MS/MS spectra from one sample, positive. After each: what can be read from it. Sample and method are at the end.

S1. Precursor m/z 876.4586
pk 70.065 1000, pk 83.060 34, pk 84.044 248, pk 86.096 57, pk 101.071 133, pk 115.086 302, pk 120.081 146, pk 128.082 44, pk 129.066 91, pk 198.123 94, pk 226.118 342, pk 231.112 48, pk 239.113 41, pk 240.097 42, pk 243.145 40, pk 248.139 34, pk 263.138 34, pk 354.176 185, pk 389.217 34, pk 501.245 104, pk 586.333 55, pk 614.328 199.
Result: Best ion formula, uncertain: C44H62N9O10+. Retention 2.4 min.
Peak formulas, by exact mass: m/z 70.065 C4H8N+ | m/z 84.044 C4H6NO+ | m/z 86.096 C5H12N+ | m/z 101.071 C4H9N2O+ | m/z 115.086 C5H11N2O+ | m/z 120.081 C8H10N+ | m/z 128.082 C5H10N3O+ | m/z 129.066 C5H9N2O2+ | m/z 198.123 C9H16N3O2+ | m/z 226.118 C10H16N3O3+ | m/z 231.112 C13H15N2O2+ | m/z 239.113 C10H15N4O3+ | m/z 240.097 C10H14N3O4+ | m/z 243.145 C10H19N4O3+

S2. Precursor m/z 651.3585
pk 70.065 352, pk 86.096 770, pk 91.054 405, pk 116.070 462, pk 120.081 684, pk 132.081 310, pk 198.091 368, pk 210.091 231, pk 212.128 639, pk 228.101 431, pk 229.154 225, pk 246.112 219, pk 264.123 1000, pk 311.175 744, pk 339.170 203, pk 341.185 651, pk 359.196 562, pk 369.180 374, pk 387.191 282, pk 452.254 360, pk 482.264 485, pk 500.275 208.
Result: Best ion formula, uncertain: C32H51N4O10+. Retention 2.4 min.
Peak formulas, by exact mass: m/z 70.065 C4H8N+ | m/z 86.096 C5H12N+ | m/z 91.054 C7H7+ | m/z 116.070 C5H10NO2+ | m/z 120.081 C8H10N+ | m/z 132.081 C9H10N+ | m/z 198.091 C13H12NO+ | m/z 210.091 C14H12NO+ | m/z 212.128 C11H18NO3+ | m/z 228.101 C14H14NO2+ | m/z 229.154 C11H21N2O3+ | m/z 246.112 C14H16NO3+ | m/z 264.123 C14H18NO4+ | m/z 311.175 C19H23N2O2+ | m/z 339.170 C20H23N2O3+ | m/z 341.185 C20H25N2O3+ | m/z 359.196 C20H27N2O4+ | m/z 369.180 C21H25N2O4+ | m/z 387.191 C21H27N2O5+ | m/z 482.264 C29H38O6+• | m/z 500.275 C27H38N3O6+

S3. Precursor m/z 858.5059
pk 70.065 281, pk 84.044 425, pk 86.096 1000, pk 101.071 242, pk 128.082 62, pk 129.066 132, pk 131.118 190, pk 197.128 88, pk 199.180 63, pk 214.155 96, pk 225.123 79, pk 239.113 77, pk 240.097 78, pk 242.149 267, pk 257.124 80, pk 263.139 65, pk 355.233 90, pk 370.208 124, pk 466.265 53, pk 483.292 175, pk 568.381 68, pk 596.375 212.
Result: Ion C42H68N9O10+, likely [2M+NH4]+ of C21H32N4O5; structure open. Likely class: Polypeptides. This ion alone may not settle the call. Retention 2.5 min.
Peak formulas, by exact mass: m/z 70.065 C4H8N+ | m/z 84.044 C4H6NO+ | m/z 86.096 C5H12N+ | m/z 101.071 C4H9N2O+ | m/z 128.082 C5H10N3O+ | m/z 129.066 C5H9N2O2+ | m/z 131.118 C6H15N2O+ | m/z 197.128 C10H17N2O2+ | m/z 199.180 C11H23N2O+ | m/z 214.155 C10H20N3O2+ | m/z 225.123 C11H17N2O3+ | m/z 239.113 C10H15N4O3+ | m/z 240.097 C10H14N3O4+ | m/z 242.149 C11H20N3O3+ | m/z 257.124 C10H17N4O4+ | m/z 263.139 C14H19N2O3+ | m/z 596.375 C28H50N7O7+

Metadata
Source: Mus musculus
Instrument: Q Exactive
Study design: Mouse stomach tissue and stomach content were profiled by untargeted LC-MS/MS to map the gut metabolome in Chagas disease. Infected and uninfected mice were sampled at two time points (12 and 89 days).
This injection: method: C8 reverse phase, positive ESI, Q Exactive Plus, ddMS2; material: stomach tissue
Study: Mice GIMap Stomach Positive
